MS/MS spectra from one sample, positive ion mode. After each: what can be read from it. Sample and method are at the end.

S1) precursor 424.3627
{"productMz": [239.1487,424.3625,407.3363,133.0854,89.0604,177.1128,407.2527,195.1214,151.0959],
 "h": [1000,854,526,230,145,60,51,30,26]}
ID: Likely Laureth-5, CCCCCCCCCCCCOCCOCCOCCOCCOCCO or a close isomer (C22H46O6, [M+NH4]+). Likely class: Organooxygen compounds. Estimated probability 0.78. Retention 103 s.
Possible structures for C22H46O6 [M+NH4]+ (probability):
  0.78 Laureth-5, CCCCCCCCCCCCOCCOCCOCCOCCOCCO
  0.04 CCCCCCCCCCC(C)OCCOCCOCCOCCOCCO
  0.18 none of these
Peak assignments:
  239.1487 C10H23O6+
  407.3363 C22H47O6+
  424.3625 C22H50NO6+ precursor

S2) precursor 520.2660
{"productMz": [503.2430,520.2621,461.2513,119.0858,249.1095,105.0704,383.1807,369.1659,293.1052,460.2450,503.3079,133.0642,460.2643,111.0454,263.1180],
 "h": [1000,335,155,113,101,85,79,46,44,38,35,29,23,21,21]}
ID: Tentative composition C22H44NNaO9P+. This ion alone may not settle the call. Retention 101 s.

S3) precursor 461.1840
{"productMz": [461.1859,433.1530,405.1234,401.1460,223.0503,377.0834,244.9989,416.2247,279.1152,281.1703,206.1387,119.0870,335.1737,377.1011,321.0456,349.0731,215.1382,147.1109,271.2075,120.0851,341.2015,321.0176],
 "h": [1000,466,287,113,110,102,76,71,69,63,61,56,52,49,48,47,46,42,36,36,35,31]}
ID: Losses from the precursor: C2H4 to 433.1530, C4H8 to 405.1234. Retention 100 s.

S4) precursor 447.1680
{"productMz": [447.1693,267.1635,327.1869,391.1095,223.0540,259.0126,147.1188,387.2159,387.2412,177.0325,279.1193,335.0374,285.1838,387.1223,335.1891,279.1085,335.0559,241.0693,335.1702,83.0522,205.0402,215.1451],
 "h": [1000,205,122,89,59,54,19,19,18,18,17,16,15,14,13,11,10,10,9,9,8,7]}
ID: Tentative formulas, best first: C21H27N4O5S+ (score 0.10, explains 81%). Retention 91 s.

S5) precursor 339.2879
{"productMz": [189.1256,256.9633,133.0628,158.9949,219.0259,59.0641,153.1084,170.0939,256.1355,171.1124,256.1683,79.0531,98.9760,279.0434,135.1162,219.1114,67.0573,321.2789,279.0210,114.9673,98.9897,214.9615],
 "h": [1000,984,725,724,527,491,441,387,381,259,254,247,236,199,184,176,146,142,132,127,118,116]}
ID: Losses from the precursor: H2O to 321.2789. Small ions: 135.1162 C10H15+. Retention 108 s.

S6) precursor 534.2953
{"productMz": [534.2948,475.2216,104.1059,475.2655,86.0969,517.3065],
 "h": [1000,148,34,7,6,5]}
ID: C24H50KNO7P+; most likely C24H50NO7P as [M+K]+. No structure assigned. Likely class: Glycerophospholipids. Estimated probability 0.83. Retention 96 s.
Peak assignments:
  86.0969 C5H12N+
  104.1059 C5H14NO+
  475.2216 C21H41KO7P+
  534.2948 C24H50KNO7P+ precursor

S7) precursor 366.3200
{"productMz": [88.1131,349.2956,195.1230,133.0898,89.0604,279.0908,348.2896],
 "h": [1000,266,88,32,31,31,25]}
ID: Tentative composition C19H44NO5+. Estimated probability 0.55. Retention 93 s.
Peak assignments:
  195.1230 C8H19O5+
  349.2956 C19H41O5+

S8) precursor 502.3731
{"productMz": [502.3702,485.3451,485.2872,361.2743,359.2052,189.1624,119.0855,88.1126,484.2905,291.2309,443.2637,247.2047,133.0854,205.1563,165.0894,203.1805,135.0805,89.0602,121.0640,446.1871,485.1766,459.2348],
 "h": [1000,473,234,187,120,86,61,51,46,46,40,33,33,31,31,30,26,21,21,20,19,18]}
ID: [M+NH4]+ of C27H48O7; a weak lead is CCCCCCCCCc1ccc(OCCOCCOCCOCCOCCOCCO)cc1 or something close to it. Estimated probability 0.51. Retention 89 s.
Possible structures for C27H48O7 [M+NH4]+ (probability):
  0.37 CCCCCCCCCc1ccc(OCCOCCOCCOCCOCCOCCO)cc1
  0.05 CCCCCCC(C)(C)c1ccc(OCCOCCOCCOCCOCCOCCO)cc1
  0.04 CCC(C)CCC(CC)c1ccc(OCCOCCOCCOCCOCCOCCO)cc1
  0.03 CCCCCC(C)(CC)c1ccc(OCCOCCOCCOCCOCCOCCO)cc1
  0.51 none of these
Peak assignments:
  119.0855 C9H11+
  121.0640 C8H9O+
  135.0805 C9H11O+
  189.1624 C14H21+
  203.1805 C15H23+
  247.2047 C17H27O+
  359.2052 C18H31O7+
  485.3451 C27H49O7+
  502.3702 C27H52NO7+ precursor

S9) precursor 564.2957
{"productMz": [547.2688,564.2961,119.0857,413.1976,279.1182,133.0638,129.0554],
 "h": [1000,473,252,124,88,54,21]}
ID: Tentative composition C33H42NO7+. Estimated probability 0.57. Retention 89 s.
Peak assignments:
  119.0857 C9H11+
  133.0638 C9H9O+
  279.1182 C22H15+
  547.2688 C33H39O7+
  564.2961 C33H42NO7+ precursor

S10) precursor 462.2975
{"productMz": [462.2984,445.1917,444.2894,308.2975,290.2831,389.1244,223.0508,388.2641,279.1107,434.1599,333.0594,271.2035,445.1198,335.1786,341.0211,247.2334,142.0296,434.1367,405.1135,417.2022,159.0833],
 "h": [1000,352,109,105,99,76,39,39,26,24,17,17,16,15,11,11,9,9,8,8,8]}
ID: Tentative composition C23H45NO6P+. This ion alone may not settle the call. Retention 98 s.

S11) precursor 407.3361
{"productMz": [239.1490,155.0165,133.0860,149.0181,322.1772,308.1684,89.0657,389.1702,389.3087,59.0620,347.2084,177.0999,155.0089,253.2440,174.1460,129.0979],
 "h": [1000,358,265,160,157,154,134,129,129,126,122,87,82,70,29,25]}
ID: C22H47O6+; most likely C22H46O6 as [M+H]+. No structure assigned. Retention 103 s.

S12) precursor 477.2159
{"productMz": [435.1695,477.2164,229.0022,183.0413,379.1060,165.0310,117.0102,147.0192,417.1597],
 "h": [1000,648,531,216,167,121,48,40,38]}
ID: Tentative composition C22H39O7P2+. Likely class: Benzene and substituted derivatives. Estimated probability 0.74. Retention 103 s.
Peak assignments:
  165.0310 C5H10O4P+
  229.0022 C5H11O6P2+
  379.1060 C15H25O7P2+
  435.1695 C19H33O7P2+
  477.2164 C22H39O7P2+ precursor

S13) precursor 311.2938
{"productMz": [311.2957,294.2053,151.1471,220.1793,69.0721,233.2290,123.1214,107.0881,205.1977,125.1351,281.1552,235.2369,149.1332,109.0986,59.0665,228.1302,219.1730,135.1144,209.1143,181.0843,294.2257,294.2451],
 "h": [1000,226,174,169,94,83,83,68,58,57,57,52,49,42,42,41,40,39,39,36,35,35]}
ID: Tentative composition C20H39O2+. Retention 108 s.

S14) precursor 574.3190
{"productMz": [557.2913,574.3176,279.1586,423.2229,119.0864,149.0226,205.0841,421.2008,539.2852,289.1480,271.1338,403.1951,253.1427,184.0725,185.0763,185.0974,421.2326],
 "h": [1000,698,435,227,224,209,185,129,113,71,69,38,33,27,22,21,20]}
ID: Losses from the precursor: NH3 to 557.2913, H2O + NH3 to 539.2852. Small ions: 119.0864 C9H11+. Retention 101 s.

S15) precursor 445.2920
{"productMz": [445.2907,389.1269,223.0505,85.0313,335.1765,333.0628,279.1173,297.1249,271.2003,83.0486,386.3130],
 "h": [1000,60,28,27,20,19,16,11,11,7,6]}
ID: Tentative composition C22H46KO6+. This ion alone may not settle the call. Retention 105 s.

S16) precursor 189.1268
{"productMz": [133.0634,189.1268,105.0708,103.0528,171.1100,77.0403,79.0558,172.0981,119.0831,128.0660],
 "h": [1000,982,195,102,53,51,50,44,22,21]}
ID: Tentative composition C13H17O+. This ion alone may not settle the call. Retention 95 s.

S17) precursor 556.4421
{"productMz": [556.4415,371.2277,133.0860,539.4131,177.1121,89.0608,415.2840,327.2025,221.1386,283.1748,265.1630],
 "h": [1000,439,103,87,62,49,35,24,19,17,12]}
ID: Likely Octaethylene glycol monododecyl ether, CCCCCCCCCCCCOCCOCCOCCOCCOCCOCCOCCOCCO or a close isomer (C28H58O9, [M+NH4]+). Likely class: Organooxygen compounds. Estimated probability 0.71. Retention 94 s.
Possible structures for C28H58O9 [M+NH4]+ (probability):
  0.71 Octaethylene glycol monododecyl ether, CCCCCCCCCCCCOCCOCCOCCOCCOCCOCCOCCOCCO
  0.29 none of these
Peak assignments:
  89.0608 C4H9O2+
  133.0860 C6H13O3+
  177.1121 C8H17O4+
  221.1386 C10H21O5+
  327.2025 C14H31O8+
  371.2277 C16H35O9+
  539.4131 C28H59O9+
  556.4415 C28H62NO9+ precursor

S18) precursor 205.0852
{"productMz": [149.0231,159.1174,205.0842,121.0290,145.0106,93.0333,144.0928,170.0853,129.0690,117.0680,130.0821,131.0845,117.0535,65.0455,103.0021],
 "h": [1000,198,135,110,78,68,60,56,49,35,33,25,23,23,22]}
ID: [M+H-H2O]+ of C12H14O4; best candidate, uncertain: Monobutyl phthalate, CCCCOC(=O)c1ccccc1C(=O)O. Likely class: Benzene and substituted derivatives. A better scan would help confirm this. Estimated probability 0.53. Retention 90 s.
Possible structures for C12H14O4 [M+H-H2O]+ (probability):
  0.53 Monobutyl phthalate, CCCCOC(=O)c1ccccc1C(=O)O
  0.47 none of these
Peak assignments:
  93.0333 C6H5O+
  121.0290 C7H5O2+
  129.0690 C10H9+
  149.0231 C8H5O3+
  205.0842 C12H13O3+ precursor

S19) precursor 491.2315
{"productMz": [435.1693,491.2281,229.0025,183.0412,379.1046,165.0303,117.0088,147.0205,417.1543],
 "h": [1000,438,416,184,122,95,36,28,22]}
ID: Tentative composition C23H41O7P2+. Likely class: Benzene and substituted derivatives. Estimated probability 0.59. Retention 106 s.
Peak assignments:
  165.0303 C5H10O4P+
  229.0025 C5H11O6P2+
  379.1046 C15H25O7P2+
  435.1693 C19H33O7P2+
  491.2281 C23H41O7P2+ precursor

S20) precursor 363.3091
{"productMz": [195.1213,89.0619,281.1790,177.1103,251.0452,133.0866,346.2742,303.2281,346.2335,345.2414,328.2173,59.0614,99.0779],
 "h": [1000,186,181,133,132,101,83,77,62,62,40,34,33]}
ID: Small ions: 133.0866 C6H13O3+. Tentative formulas, best first: C20H43O5+ (score 0.14, explains 28%). Retention 105 s.

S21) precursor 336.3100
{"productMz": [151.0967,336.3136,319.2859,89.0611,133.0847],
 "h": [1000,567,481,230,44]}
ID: Unassigned. Retention 108 s.

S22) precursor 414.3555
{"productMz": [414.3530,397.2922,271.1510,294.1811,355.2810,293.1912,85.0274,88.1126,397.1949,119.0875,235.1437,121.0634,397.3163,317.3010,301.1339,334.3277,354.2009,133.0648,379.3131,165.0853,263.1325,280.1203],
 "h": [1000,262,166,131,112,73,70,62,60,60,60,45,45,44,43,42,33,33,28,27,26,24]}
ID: Losses from the precursor: C3H9N to 355.2810. Small ions: 88.1126 C5H14N+. Retention 103 s.

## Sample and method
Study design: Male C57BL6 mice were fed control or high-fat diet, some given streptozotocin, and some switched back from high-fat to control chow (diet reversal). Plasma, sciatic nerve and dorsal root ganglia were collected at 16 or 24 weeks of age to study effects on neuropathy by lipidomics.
Run type: pooled QC
Dataset: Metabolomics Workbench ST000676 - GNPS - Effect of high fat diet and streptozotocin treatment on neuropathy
